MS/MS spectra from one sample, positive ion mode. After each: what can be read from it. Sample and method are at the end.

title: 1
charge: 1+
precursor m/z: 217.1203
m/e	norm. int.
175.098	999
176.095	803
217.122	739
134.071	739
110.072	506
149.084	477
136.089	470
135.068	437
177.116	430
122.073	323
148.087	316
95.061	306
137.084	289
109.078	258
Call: Small ions: 134.071 C7H8N3+, 110.072 C5H8N3+, 95.061 C5H7N2+. Formula: undetermined. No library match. Elutes at 425 s.

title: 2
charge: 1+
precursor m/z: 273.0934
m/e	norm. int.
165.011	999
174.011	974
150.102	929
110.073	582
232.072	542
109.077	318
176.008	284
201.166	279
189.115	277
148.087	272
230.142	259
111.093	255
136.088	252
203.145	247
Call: Formula: undetermined. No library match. Elutes at 425 s.

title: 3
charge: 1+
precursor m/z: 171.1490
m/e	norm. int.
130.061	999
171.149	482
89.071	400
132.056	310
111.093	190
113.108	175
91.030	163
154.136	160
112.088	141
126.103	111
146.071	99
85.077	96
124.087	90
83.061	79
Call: Ion formula probably C9H19N2O+. A better scan would help confirm this. Some main peaks are unassigned, so the spectrum may be mixed. Elutes at 425 s.

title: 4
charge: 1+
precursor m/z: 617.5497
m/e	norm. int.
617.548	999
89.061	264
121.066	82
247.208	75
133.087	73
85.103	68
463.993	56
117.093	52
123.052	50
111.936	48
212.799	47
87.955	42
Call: Small ions: 133.087 C6H13O3+, 121.066 C8H9O+. Formula: undetermined. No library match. Elutes at 426 s.

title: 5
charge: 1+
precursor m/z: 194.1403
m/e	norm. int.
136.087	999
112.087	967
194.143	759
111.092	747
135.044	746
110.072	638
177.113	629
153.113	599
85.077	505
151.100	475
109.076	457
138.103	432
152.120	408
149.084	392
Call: Precursor loses NH3 to 177.113, C2H7N to 149.084. Tentative formulas, best first: C9H16N5+ (66% of fragment height). The first would be C9H15N5 as [M+H]+. If C9H16N5+: main product ions: 153.113 C7H13N4+, 138.103 C7H12N3+, 136.087 C7H10N3+, 112.087 C5H10N3+, 111.092 C6H11N2+, 110.072 C5H8N3+, 109.076 C6H9N2+, 85.077 C4H9N2+. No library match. Elutes at 426 s.

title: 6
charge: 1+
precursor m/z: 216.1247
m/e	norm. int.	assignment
175.098	999	C9H11N4+ loss of C2H3N
216.125	997	C11H14N5+ precursor
134.071	682	C7H8N3+ loss of C4H6N2
173.082	450	C9H9N4+ loss of C2H5N
176.095	440
174.091	361	C9H10N4+•
149.084	333
176.106	311	C9H12N4+•
135.068	267	C6H7N4+ loss of C5H7N
80.948	254
177.103	246
81.045	232	C4H5N2+
148.089	231
122.072	222	C6H8N3+ loss of C5H6N2
Call: Ion formula C11H14N5+; adduct and structure open. A better scan would help confirm this. Elutes at 426 s.

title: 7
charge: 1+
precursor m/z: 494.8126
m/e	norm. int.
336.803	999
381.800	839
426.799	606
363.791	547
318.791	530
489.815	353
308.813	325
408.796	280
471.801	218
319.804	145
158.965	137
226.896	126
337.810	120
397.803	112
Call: Likely inorganic or metal-containing ion. Elutes at 427 s.

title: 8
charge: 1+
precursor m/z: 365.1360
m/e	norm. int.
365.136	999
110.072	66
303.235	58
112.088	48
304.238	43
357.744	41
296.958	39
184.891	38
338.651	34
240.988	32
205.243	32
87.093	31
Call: Ion formula probably C20H22NaO5+. A better scan would help confirm this. Elutes at 427 s.

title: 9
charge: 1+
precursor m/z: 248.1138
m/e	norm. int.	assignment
161.082	999	C8H9N4+ loss of C3H5NO2
179.093	738	C8H11N4O+ loss of C3H3NO
137.082	561	C6H9N4+
124.087	502	C6H10N3+
220.123	208
110.073	156
207.091	152
112.088	141	C5H10N3+
165.079	131	C9H11NO2+•
138.104	114
95.062	110
202.112	108
148.089	101
150.105	98
Call: Ion formula probably C11H14N5O2+. Elutes at 428 s.

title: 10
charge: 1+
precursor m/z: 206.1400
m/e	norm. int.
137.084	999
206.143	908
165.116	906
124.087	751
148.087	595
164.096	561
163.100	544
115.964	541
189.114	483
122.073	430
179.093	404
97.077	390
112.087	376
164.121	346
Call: Precursor loses NH3 to 189.114. Small ions: 124.087 C6H10N3+, 112.087 C5H10N3+, 97.077 C5H9N2+. Formula: undetermined. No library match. Elutes at 428 s.

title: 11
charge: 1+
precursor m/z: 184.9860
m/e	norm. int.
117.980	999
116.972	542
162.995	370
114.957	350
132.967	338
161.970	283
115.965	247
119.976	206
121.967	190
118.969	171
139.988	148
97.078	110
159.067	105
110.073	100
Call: Likely inorganic or metal-containing ion. Elutes at 429 s.

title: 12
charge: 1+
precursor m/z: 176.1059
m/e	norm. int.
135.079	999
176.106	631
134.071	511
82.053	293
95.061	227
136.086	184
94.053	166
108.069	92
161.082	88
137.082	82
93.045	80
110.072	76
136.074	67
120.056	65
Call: Small ions: 134.071 C7H8N3+, 120.056 C6H6N3+, 110.072 C5H8N3+. Formula: undetermined. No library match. Elutes at 429 s.

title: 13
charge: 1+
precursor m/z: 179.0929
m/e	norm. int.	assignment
137.082	999	C6H9N4+ loss of C2H2O
95.061	249	C5H7N2+ loss of C3H4N2O
179.093	201	C8H11N4O+ precursor
138.102	201
136.087	167	C7H10N3+ loss of HNCO
110.072	142	C5H8N3+ loss of C3H3NO
97.076	125	C5H9N2+ loss of C3H2N2O
112.087	113	C5H10N3+ loss of C3HNO
139.098	109
122.071	97	C6H8N3+ loss of C2H3NO
119.049	89
162.102	88
139.061	84	C5H7N4O+ loss of C3H4
116.972	83
Call: Likely formula C8H10N4O ([M+H]+, ion C8H11N4O+). Elutes at 429 s.

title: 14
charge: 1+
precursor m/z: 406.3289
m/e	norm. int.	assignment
406.329	999	C23H45NNaO3+ precursor
360.324	876	C22H43NNaO+ loss of CH2O2
361.332	253
89.061	60
85.077	52
97.878	48
85.920	44
Call: Ion formula probably C23H45NNaO3+. A better scan would help confirm this. Elutes at 430 s.

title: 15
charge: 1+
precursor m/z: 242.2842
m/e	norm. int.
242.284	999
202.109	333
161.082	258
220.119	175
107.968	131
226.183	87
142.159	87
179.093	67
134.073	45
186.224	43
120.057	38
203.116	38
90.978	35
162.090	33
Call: Ion formula probably C16H36N+. Elutes at 431 s.

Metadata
Listed for the study as a whole: Homo sapiens, environmental samples
MS platform: Orbitrap (Q-Exactive)
Preparation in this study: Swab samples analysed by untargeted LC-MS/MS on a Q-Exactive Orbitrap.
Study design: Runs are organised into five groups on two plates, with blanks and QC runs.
Material: swab
